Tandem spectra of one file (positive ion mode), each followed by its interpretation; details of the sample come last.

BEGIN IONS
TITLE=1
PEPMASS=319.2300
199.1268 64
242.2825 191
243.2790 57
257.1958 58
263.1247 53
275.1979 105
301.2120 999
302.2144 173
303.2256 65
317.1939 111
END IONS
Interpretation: Ion formula probably C20H31O3+. A better scan would help confirm this. Retention 320 s.

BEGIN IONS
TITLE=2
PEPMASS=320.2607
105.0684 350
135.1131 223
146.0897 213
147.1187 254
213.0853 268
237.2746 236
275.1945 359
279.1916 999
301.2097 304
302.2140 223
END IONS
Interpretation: Ion formula probably C20H34NO2+. A better scan would help confirm this. Retention 327 s.

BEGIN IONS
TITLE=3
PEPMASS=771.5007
343.1837 613
361.2197 626
397.2507 760
400.2744 719
429.2293 626
437.1538 679
662.6664 626
736.4720 626 C41H62N5O7+
750.5388 639
768.5356 999
END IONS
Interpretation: Ion formula probably C41H67N6O8+. Another ion of the same compound would help confirm this. Retention 365 s.

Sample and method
Organism: Cyanobacteria
Acquired on: maXis
Preparation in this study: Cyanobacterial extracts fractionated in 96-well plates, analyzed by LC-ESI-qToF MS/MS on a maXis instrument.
Method: LC-ESI-qToF MS/MS, maXis
Project: Cyanobacteria
Repository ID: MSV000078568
